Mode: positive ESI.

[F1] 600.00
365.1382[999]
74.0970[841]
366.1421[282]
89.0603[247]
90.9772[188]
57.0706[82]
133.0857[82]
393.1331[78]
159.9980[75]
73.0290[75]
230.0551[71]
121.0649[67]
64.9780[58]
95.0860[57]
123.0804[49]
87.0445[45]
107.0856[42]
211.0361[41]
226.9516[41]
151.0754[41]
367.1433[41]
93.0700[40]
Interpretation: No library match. No formula scored well. Fragments with one fitting formula: 133.0857 C6H13O3+, 121.0649 C8H9O+, 95.0860 C7H11+, 89.0603 C4H9O2+, 74.0970 C4H12N+, 73.0290 C3H5O2+. Often a marker: 89.0603 (polyethylene glycol unit); isomers are possible. RT = 9.2 min

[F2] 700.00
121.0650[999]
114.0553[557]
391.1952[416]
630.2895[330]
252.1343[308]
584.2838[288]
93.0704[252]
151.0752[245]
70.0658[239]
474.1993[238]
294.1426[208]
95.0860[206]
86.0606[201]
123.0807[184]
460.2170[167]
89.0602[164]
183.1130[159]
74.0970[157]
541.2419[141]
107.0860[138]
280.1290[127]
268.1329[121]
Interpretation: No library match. No formula scored well. Fragments with one fitting formula: 123.0807 C8H11O+, 121.0650 C8H9O+, 114.0553 C5H8NO2+, 107.0860 C8H11+, 95.0860 C7H11+, 93.0704 C7H9+, 89.0602 C4H9O2+, 86.0606 C4H8NO+, 74.0970 C4H12N+, 70.0658 C4H8N+. Often a marker: 89.0602 (polyethylene glycol unit), 70.0658 (proline immonium); isomers are possible. RT = 9.2 min

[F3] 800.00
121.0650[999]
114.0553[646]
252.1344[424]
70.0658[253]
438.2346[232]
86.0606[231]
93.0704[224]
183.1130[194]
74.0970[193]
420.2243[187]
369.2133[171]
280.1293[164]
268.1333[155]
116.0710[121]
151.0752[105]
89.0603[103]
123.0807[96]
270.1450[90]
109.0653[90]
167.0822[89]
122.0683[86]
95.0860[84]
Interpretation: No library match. No formula scored well. Fragments with one fitting formula: 167.0822 C8H11N2O2+, 123.0807 C8H11O+, 121.0650 C8H9O+, 116.0710 C5H10NO2+, 114.0553 C5H8NO2+, 109.0653 C7H9O+, 95.0860 C7H11+, 93.0704 C7H9+, 89.0603 C4H9O2+, 86.0606 C4H8NO+, 74.0970 C4H12N+, 70.0658 C4H8N+. Often a marker: 70.0658 (proline immonium); isomers are possible. RT = 9.2 min

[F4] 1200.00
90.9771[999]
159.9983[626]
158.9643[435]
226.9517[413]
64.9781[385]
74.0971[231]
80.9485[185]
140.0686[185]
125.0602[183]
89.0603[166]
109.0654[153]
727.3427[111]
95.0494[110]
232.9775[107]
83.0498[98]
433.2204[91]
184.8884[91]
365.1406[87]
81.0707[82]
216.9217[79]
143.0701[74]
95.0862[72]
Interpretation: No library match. No formula scored well. Fragments with one fitting formula: 143.0701 C7H11O3+, 125.0602 C7H9O2+, 109.0654 C7H9O+, 95.0862 C7H11+, 95.0494 C6H7O+, 89.0603 C4H9O2+, 83.0498 C5H7O+, 74.0971 C4H12N+. Often a marker: 89.0603 (polyethylene glycol unit); isomers are possible. RT = 9.2 min

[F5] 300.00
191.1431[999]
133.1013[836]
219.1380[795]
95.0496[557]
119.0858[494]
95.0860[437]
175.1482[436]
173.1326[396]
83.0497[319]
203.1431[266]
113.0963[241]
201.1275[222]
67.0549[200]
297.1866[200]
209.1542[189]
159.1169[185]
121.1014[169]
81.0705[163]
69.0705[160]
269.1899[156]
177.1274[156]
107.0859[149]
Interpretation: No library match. No formula scored well. Fragments with one fitting formula: 95.0860 C7H11+, 95.0496 C6H7O+, 83.0497 C5H7O+, 81.0705 C6H9+, 69.0705 C5H9+, 67.0549 C5H7+. RT = 9.2 min

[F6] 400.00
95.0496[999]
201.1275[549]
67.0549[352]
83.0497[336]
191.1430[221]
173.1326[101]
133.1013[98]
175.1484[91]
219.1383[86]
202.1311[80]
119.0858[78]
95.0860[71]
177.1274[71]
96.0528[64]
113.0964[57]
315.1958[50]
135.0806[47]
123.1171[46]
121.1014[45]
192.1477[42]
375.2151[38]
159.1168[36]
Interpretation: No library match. No formula scored well. Fragments with one fitting formula: 173.1326 C13H17+, 133.1013 C10H13+, 119.0858 C9H11+, 113.0964 C7H13O+, 95.0860 C7H11+, 95.0496 C6H7O+, 83.0497 C5H7O+. RT = 9.2 min

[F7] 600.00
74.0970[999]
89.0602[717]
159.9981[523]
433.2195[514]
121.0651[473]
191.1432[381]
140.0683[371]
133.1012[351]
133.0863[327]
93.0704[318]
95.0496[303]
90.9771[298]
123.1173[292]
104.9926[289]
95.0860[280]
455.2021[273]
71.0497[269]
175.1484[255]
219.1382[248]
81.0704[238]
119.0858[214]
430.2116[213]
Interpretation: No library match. No formula scored well. Fragments with one fitting formula: 133.1012 C10H13+, 133.0863 C6H13O3+, 123.1173 C9H15+, 121.0651 C8H9O+, 119.0858 C9H11+, 95.0860 C7H11+, 95.0496 C6H7O+, 93.0704 C7H9+, 89.0602 C4H9O2+, 81.0704 C6H9+, 74.0970 C4H12N+, 71.0497 C4H7O+. Often a marker: 133.0863 (polyethylene glycol unit), 89.0602 (polyethylene glycol unit); isomers are possible. RT = 9.2 min

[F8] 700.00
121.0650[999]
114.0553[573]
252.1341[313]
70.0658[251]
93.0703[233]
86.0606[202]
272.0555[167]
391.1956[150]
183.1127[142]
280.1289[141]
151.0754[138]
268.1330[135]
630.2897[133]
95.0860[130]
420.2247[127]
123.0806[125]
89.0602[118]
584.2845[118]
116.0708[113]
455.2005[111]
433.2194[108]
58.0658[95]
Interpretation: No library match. No formula scored well. Fragments with one fitting formula: 123.0806 C8H11O+, 121.0650 C8H9O+, 116.0708 C5H10NO2+, 114.0553 C5H8NO2+, 95.0860 C7H11+, 93.0703 C7H9+, 89.0602 C4H9O2+, 86.0606 C4H8NO+, 70.0658 C4H8N+. Often a marker: 70.0658 (proline immonium); isomers are possible. RT = 9.2 min

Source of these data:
Acquired on: Q Exactive HF
Study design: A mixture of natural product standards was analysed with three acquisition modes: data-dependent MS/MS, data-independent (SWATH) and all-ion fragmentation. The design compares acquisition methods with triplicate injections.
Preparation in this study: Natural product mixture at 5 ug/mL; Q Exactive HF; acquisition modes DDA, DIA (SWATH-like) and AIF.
Dose: 5 ug/mL
Material: mixture of natural product standards
Run type: standard
Method: data-independent acquisition (DIA/SWATH), Q Exactive HF
Title: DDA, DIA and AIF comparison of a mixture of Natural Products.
